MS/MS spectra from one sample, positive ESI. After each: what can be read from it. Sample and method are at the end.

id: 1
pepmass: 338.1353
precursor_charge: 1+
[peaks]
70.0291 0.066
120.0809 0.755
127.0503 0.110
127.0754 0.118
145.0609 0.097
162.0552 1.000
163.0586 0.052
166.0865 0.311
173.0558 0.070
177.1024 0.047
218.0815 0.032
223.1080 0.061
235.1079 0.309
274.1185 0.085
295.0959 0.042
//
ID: Tentatively Asp-Gly-Phe, NC(CC(=O)O)C(=O)NCC(=O)NC(Cc1ccccc1)C(=O)O or a related isomer (C15H19N3O6, [M+H]+). RT 1.1 min.
Structure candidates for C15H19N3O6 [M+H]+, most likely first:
  Asp-Gly-Phe, NC(CC(=O)O)C(=O)NCC(=O)NC(Cc1ccccc1)C(=O)O 14%
  Gly-Asp-Phe, NCC(=O)NC(CC(=O)O)C(=O)NC(Cc1ccccc1)C(=O)O 3%
  none of these 83%
Annotated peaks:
  274.1185: C14H16N3O3+ loss of CH2O2 + H2O
  235.1079: C12H15N2O3+ loss of C3H5NO3
  223.1080: C11H15N2O3+ loss of C4H5NO3
  177.1024: C10H13N2O+ loss of C5H7NO5
  173.0558: C6H9N2O4+ loss of C9H11NO2
  166.0865: C9H12NO2+ loss of C6H8N2O4
  162.0552: C9H8NO2+ loss of C6H12N2O4
  145.0609: C5H9N2O3+ loss of C10H11NO3
  127.0754: C7H11O2+
  127.0503: C5H7N2O2+
  120.0809: C8H10N+
  70.0291: C3H4NO+

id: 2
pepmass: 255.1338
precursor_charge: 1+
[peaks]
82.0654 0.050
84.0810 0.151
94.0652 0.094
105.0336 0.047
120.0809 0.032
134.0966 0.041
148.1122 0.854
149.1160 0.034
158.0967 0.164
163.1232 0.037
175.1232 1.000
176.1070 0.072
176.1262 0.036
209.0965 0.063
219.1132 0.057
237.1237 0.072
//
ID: Tentatively pyrraline, NC(CCCCn1c(C=O)ccc1CO)C(=O)O (C12H18N2O4, [M+H]+). Likely class: Carboxylic acids and derivatives. RT 1.1 min.
Structure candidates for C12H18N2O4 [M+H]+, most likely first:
  pyrraline, NC(CCCCn1c(C=O)ccc1CO)C(=O)O 70%
  NC(CCCCc1cc(CO)[nH]c1C=O)C(=O)O 4%
  none of these 26%
Annotated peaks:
  237.1237: C12H17N2O3+ loss of H2O
  219.1132: C12H15N2O2+ loss of 2 H2O
  176.1070: C11H14NO+ loss of CH5NO3
  175.1232: C11H15N2+ loss of CH4O4
  158.0967: C11H12N+ loss of CH7NO4
  148.1122: C10H14N+ loss of C2H5NO4
  134.0966: C9H12N+ loss of C3H7NO4
  105.0336: C7H5O+ loss of C5H14N2O3
  94.0652: C6H8N+ loss of C6H11NO4
  84.0810: C5H10N+ loss of C7H9NO4
  82.0654: C5H8N+ loss of C7H11NO4

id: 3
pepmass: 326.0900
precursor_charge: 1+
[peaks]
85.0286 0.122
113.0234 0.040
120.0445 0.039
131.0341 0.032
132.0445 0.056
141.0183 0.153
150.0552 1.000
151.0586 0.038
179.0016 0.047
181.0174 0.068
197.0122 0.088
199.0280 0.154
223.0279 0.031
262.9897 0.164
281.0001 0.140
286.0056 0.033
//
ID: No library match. Tentative formulas, best first: C11H20NO8S+ (83% of fragment height). Small ions: 85.0286 C4H5O2+. RT 1.3 min.

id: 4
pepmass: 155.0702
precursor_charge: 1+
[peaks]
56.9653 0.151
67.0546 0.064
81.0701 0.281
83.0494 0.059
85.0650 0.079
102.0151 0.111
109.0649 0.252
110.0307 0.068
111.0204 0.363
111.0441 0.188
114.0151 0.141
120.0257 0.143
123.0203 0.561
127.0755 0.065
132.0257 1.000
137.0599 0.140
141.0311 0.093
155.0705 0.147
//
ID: The ion is C8H11O3+. Some main peaks are unassigned, so the spectrum may be mixed. RT 1.2 min.

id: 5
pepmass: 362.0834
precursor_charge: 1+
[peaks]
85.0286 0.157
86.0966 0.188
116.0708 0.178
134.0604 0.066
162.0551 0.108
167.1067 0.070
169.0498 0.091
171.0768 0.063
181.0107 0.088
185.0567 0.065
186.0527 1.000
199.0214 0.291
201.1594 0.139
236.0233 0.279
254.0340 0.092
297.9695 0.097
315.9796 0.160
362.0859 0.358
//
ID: Ion formula probably C15H17NNaO8+. This ion alone may not settle the call. RT 1.3 min.
Annotated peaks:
  362.0859: precursor
  199.0214: C6H8NaO6+ loss of C9H9NO2
  186.0527: C9H9NNaO2+ loss of C6H8O6
  185.0567: C10H10NaO2+ loss of C5H7NO6
  181.0107: C6H6NaO5+ loss of C9H11NO3
  169.0498: C8H9O4+ loss of C7H8NNaO4
  167.1067: C10H15O2+ loss of C5H2NNaO6
  162.0551: C9H8NO2+
  134.0604: C8H8NO+
  116.0708: C5H10NO2+
  86.0966: C5H12N+
  85.0286: C4H5O2+

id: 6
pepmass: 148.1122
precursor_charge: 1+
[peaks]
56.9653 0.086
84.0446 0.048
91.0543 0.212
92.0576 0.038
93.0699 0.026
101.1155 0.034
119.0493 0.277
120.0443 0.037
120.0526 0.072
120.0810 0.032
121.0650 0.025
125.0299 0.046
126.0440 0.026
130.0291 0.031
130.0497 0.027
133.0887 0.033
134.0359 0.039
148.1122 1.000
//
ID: Ion formula probably C10H14N+. This scan alone may not settle the call. RT 1.2 min.

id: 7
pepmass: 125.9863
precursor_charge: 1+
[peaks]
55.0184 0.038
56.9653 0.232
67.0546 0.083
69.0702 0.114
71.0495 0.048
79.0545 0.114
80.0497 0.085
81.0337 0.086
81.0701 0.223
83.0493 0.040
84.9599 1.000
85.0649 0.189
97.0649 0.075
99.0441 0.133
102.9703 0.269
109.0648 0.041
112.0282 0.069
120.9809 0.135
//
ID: Probably not a sample metabolite as such: calcium adduct ion, CaC3H4NO2+. RT 1.3 min.

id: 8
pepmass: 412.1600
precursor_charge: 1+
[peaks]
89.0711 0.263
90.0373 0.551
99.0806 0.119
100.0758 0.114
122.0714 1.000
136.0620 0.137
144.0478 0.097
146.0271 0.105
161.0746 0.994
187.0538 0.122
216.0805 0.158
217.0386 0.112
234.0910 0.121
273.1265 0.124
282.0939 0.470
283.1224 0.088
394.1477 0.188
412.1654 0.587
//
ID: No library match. Formula: undetermined. Small ions: 89.0711 C3H9N2O+. RT 1.1 min.

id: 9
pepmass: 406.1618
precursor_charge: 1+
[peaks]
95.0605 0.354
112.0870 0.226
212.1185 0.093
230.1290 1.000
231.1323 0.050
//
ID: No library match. Tentative formulas, best first: C19H24N3O7+ (92% of fragment height). If right, neutral C19H23N3O7, [M+H]+. Under C19H24N3O7+: fragment formulas: 230.1290 C13H16N3O+, 212.1185 C13H14N3+, 112.0870 C5H10N3+, 95.0605 C5H7N2+. Neutral losses: C6H8O6 to 230.1290. RT 1.2 min.

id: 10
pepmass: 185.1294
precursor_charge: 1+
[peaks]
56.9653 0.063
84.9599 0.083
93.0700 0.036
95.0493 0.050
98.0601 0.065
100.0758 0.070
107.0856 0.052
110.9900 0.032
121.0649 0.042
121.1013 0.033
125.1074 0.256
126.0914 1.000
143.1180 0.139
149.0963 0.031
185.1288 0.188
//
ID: Tentatively N-[3-(2-oxopyrrolidin-1-yl)propyl]acetamide, CC(=O)NCCCN1CCCC1=O or a related isomer (C9H16N2O2, [M+H]+). RT 1.2 min.
Structure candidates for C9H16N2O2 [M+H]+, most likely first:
  N-[3-(2-oxopyrrolidin-1-yl)propyl]acetamide, CC(=O)NCCCN1CCCC1=O 43%
  none of these 57%
Annotated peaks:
  185.1288: precursor
  143.1180: C7H15N2O+ loss of C2H2O
  126.0914: C7H12NO+ loss of C2H5NO
  125.1074: C7H13N2+ loss of C2H4O2
  121.0649: C8H9O+ loss of CH8N2O
  107.0856: C8H11+ loss of CH6N2O2
  100.0758: C5H10NO+ loss of C4H7NO
  98.0601: C5H8NO+ loss of C4H9NO
  95.0493: C6H7O+ loss of C3H10N2O

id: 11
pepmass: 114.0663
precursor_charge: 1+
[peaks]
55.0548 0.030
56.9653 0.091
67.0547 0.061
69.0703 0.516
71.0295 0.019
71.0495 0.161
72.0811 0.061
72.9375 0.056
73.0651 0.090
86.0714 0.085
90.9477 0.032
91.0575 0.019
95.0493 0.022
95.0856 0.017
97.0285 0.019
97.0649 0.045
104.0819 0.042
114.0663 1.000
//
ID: Ion formula probably C4H8N3O+. This scan alone may not settle the call. RT 1.3 min.

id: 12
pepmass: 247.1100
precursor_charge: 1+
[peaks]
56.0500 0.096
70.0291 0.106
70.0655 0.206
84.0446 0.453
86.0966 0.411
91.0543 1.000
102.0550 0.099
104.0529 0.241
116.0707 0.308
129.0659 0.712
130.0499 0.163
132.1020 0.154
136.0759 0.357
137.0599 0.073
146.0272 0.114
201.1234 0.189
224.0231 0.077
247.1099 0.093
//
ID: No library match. Tentative formulas, best first: C10H19N2O3S+ (97% of fragment height). Small ions: 130.0499 C5H8NO3+, 129.0659 C5H9N2O2+, 116.0707 C5H10NO2+, 102.0550 C4H8NO2+, 91.0543 C7H7+, 86.0966 C5H12N+, 84.0446 C4H6NO+, 70.0655 C4H8N+, 70.0291 C3H4NO+, 56.0500 C3H6N+. Often a marker: 91.0543 (benzyl or tropylium), 86.0966 (leucine or isoleucine immonium), 84.0446 (glutamate or glutamine fragment); isomers are possible. RT 1.3 min.

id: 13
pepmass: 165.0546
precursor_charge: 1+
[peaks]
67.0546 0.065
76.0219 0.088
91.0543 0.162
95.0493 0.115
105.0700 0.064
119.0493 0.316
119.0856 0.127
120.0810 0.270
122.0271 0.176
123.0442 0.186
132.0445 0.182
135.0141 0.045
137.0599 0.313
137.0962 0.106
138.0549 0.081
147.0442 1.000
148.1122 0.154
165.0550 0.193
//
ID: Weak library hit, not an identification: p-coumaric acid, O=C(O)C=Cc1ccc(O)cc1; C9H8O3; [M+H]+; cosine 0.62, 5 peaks. Tentative formulas, best first: C9H9O3+ (52% of fragment height). If right, neutral C9H8O3, [M+H]+. Under C9H9O3+: peaks explained: 147.0442 C9H7O2+, 137.0599 C8H9O2+, 123.0442 C7H7O2+, 119.0493 C8H7O+, 95.0493 C6H7O+, 91.0543 C7H7+, 67.0546 C5H7+. Neutral losses: H2O to 147.0442, CO to 137.0599, C2H2O to 123.0442, CH2O2 to 119.0493. RT 1.2 min.

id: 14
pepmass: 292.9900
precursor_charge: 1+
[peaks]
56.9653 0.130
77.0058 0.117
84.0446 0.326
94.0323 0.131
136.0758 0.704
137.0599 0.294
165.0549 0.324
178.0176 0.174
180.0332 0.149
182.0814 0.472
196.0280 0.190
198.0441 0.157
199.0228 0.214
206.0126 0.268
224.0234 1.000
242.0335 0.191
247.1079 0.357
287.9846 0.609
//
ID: Probably not a sample metabolite as such: calcium adduct ion, CaC10H9N2O4S+. RT 1.3 min.

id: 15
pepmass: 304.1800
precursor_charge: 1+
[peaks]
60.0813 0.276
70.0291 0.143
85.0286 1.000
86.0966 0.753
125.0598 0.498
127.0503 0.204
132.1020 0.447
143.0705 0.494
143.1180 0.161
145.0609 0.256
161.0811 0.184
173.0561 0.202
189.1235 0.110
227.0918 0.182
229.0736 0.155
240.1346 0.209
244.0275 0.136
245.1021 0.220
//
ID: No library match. Formula: undetermined. Small ions: 127.0503 C5H7N2O2+, 86.0966 C5H12N+, 85.0286 C4H5O2+, 70.0291 C3H4NO+, 60.0813 C3H10N+. Often a marker: 86.0966 (leucine or isoleucine immonium), 85.0286 (the acylcarnitine marker); isomers are possible. RT 1.2 min.

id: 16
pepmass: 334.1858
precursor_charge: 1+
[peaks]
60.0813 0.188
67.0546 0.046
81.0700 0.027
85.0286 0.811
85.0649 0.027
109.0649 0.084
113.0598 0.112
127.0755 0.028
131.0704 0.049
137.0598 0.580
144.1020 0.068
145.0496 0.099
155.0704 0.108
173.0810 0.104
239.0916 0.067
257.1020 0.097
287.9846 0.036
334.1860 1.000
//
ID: A weak lead: CAR 8:1;O3, C15H27NO7, [M+H]+. RT 1.3 min.
Annotated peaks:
  334.1860: precursor
  257.1020: C12H17O6+ loss of C3H11NO
  239.0916: C12H15O5+ loss of C3H13NO2
  173.0810: C8H13O4+ loss of C7H15NO3
  155.0704: C8H11O3+ loss of C7H17NO4
  145.0496: C6H9O4+ loss of C9H19NO3
  144.1020: C7H14NO2+ loss of C8H14O5
  137.0598: C8H9O2+ loss of C7H19NO5
  131.0704: C6H11O3+
  113.0598: C6H9O2+
  109.0649: C7H9O+
  85.0286: C4H5O2+
  67.0546: C5H7+
  60.0813: C3H10N+

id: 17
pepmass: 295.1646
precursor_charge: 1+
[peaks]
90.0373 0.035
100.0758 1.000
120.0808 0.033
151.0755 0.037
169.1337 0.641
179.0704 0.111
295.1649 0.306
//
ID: Ion C15H23N2O4+, likely [M+H]+ of C15H22N2O4; structure open. RT 1.4 min.
Annotated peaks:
  295.1649: precursor
  179.0704: C10H11O3+ loss of C5H12N2O
  169.1337: C9H17N2O+ loss of C6H6O3
  100.0758: C5H10NO+ loss of C10H13NO3

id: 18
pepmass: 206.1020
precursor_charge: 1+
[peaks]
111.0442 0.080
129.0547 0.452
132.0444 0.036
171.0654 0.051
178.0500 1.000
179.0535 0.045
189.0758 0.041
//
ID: Ion C8H16NO5+, likely [M+NH4]+ of C8H12O5; structure open. RT 1.1 min.

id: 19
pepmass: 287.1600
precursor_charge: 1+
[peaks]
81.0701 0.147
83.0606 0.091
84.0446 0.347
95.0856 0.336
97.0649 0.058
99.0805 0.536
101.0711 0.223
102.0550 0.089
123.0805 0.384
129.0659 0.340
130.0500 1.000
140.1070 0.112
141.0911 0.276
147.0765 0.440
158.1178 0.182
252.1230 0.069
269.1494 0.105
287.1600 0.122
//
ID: Ion C13H23N2O5+, likely [M+H]+ of C13H22N2O5; structure open. Likely class: Carboxylic acids and derivatives. RT 1.2 min.
Annotated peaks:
  287.1600: precursor
  269.1494: C13H21N2O4+ loss of H2O
  252.1230: C13H18NO4+ loss of H2O + NH3
  158.1178: C8H16NO2+ loss of C5H7NO3
  147.0765: C5H11N2O3+ loss of C8H12O2
  141.0911: C8H13O2+ loss of C5H10N2O3
  140.1070: C8H14NO+ loss of C5H9NO4
  130.0500: C5H8NO3+ loss of C8H15NO2
  129.0659: C5H9N2O2+ loss of C8H14O3
  123.0805: C8H11O+ loss of C5H12N2O4
  102.0550: C4H8NO2+ loss of C9H15NO3
  101.0711: C4H9N2O+ loss of C9H14O4
  99.0805: C6H11O+ loss of C7H12N2O4
  97.0649: C6H9O+ loss of C7H14N2O4
  95.0856: C7H11+ loss of C6H12N2O5
  84.0446: C4H6NO+
  83.0606: C4H7N2+
  81.0701: C6H9+

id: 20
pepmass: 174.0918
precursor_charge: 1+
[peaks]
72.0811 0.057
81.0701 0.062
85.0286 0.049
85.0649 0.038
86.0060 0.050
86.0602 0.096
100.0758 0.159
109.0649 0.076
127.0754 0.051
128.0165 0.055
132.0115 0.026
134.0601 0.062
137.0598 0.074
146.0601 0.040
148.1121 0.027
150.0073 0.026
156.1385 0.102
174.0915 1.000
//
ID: Ion formula probably C11H12NO+. This scan alone may not settle the call. RT 1.2 min.

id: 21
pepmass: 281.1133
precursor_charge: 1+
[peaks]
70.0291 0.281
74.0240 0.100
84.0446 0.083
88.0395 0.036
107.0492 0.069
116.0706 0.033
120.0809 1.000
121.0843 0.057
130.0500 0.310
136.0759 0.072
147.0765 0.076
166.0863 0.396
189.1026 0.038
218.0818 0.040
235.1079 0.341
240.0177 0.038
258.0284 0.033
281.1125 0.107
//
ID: Tentatively beta-aspartyl-phenylalanine, NC(CC(=O)NC(Cc1ccccc1)C(=O)O)C(=O)O (C13H16N2O5, [M+H]+). RT 1.3 min.
Structure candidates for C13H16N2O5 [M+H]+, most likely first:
  beta-aspartyl-phenylalanine, NC(CC(=O)NC(Cc1ccccc1)C(=O)O)C(=O)O 59%
  Asp-Phe, NC(CC(=O)O)C(=O)NC(Cc1ccccc1)C(=O)O 5%
  none of these 36%
Annotated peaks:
  281.1125: precursor
  235.1079: C12H15N2O3+ loss of CH2O2
  166.0863: C9H12NO2+ loss of C4H5NO3
  147.0765: C5H11N2O3+ loss of C8H6O2
  136.0759: C8H10NO+ loss of C5H7NO4
  130.0500: C5H8NO3+ loss of C8H9NO2
  120.0809: C8H10N+ loss of C5H7NO5
  107.0492: C7H7O+ loss of C6H10N2O4
  84.0446: C4H6NO+ loss of C9H11NO4
  74.0240: C2H4NO2+
  70.0291: C3H4NO+

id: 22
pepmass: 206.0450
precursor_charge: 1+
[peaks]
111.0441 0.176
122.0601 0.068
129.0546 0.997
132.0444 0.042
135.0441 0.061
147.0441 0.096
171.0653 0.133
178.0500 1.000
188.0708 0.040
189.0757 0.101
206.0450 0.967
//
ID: Ion C10H8NO4+, likely [M+H]+ of C10H7NO4; structure open. RT 1.2 min.

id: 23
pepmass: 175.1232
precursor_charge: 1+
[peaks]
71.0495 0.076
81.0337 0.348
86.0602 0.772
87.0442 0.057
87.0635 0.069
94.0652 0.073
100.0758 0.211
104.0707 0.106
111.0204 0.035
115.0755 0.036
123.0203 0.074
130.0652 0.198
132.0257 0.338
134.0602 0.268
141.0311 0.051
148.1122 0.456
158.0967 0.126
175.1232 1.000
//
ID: Ion formula probably C11H15N2+. This scan alone may not settle the call. Some main peaks are unassigned, so the spectrum may be mixed. RT 1.2 min.

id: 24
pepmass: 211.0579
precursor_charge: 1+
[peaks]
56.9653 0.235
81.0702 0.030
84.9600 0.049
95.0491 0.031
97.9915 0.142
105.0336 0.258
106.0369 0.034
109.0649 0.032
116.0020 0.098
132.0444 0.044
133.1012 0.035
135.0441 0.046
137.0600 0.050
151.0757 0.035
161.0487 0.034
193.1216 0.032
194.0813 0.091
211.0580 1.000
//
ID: Ion formula probably C8H12NaO5+. This scan alone may not settle the call. RT 1.3 min.

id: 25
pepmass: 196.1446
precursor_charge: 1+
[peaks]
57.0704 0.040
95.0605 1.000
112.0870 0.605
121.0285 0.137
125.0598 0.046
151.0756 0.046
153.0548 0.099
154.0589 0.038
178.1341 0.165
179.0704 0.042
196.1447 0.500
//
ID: Ion C10H18N3O+, likely [M+H]+ of C10H17N3O; structure open. This scan alone may not settle the call. RT 1.3 min.
Annotated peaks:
  196.1447: precursor
  178.1341: C10H16N3+ loss of H2O
  112.0870: C5H10N3+ loss of C5H8O
  95.0605: C5H7N2+ loss of C5H11NO
  57.0704: C4H9+ loss of C6H9N3O

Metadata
Sample origin: Homo sapiens
MS platform: Q Exactive
Sample metadata: extract: methanol; material: urine; method: C18 positive ESI, Q Exactive; clinical group: healthy
Dataset: Amerindians UrbanizationGradient
